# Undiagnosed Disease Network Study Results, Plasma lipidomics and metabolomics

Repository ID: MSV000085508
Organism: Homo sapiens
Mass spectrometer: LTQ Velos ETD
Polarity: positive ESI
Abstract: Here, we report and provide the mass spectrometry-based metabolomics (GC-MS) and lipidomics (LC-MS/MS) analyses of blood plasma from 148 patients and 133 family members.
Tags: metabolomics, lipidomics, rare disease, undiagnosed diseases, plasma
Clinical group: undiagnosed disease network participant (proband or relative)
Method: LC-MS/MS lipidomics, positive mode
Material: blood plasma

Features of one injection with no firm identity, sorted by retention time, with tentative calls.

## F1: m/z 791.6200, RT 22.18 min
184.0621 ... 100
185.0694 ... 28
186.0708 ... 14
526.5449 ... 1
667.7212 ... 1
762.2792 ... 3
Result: Tentative composition C47H84NO8+. What was isolated is the M+1 isotope of that ion.

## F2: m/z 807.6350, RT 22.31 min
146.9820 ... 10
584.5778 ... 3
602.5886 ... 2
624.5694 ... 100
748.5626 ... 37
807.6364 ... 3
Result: A weak lead: SM 40:2;O2, C45H89N2O6P, [M+Na]+.
Annotated peaks: m/z 146.9820 C2H5NaO4P+; m/z 748.5626 C42H80NNaO6P+ loss of C3H9N; m/z 807.6364 precursor

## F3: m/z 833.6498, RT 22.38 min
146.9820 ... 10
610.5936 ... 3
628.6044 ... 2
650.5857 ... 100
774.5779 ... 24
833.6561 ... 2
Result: C47H91N2NaO6P+; most likely C47H91N2O6P as [M+Na]+. No structure assigned. Class: Sphingolipids.
Annotated peaks: m/z 146.9820 C2H5NaO4P+; m/z 774.5779 C44H82NNaO6P+ loss of C3H9N; m/z 833.6561 precursor

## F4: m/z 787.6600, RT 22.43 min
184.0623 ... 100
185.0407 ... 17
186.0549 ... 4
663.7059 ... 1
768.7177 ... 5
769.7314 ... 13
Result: A weak lead: SM 40:2;O2, C45H89N2O6P, [M+H]+. What was isolated is the M+2 isotope of that ion.

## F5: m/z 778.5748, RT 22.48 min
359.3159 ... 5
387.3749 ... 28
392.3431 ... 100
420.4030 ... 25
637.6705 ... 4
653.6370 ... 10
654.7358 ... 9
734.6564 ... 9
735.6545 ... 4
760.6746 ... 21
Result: Tentative composition C45H81NO7P+.
Annotated peaks: m/z 359.3159 C21H43O4+

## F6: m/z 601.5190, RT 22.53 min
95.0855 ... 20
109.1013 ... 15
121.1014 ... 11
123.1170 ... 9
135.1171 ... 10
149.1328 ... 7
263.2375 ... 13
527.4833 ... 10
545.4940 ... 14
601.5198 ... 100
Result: Tentative composition C39H69O4+.
Annotated peaks: m/z 95.0855 C7H11+; m/z 109.1013 C8H13+; m/z 121.1014 C9H13+; m/z 123.1170 C9H15+; m/z 135.1171 C10H15+; m/z 149.1328 C11H17+; m/z 263.2375 C18H31O+; m/z 527.4833 C36H63O2+ loss of C3H6O2; m/z 545.4940 C36H65O3+ loss of C3H4O; m/z 601.5198 precursor

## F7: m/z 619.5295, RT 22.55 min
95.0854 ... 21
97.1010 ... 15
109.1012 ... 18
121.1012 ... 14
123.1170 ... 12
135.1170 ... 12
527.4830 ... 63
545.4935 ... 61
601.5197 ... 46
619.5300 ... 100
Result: C39H71O5+; most likely C39H70O5 as [M+H]+. No structure assigned.
Annotated peaks: m/z 95.0854 C7H11+; m/z 97.1010 C7H13+; m/z 109.1012 C8H13+; m/z 121.1012 C9H13+; m/z 123.1170 C9H15+; m/z 135.1170 C10H15+; m/z 527.4830 C36H63O2+ loss of C3H8O3; m/z 545.4935 C36H65O3+ loss of C3H6O2; m/z 601.5197 C39H69O4+ loss of H2O; m/z 619.5300 precursor

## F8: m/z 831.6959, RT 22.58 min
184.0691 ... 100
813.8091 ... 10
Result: Tentative composition C47H96N2O7P+. A better scan would help confirm this.
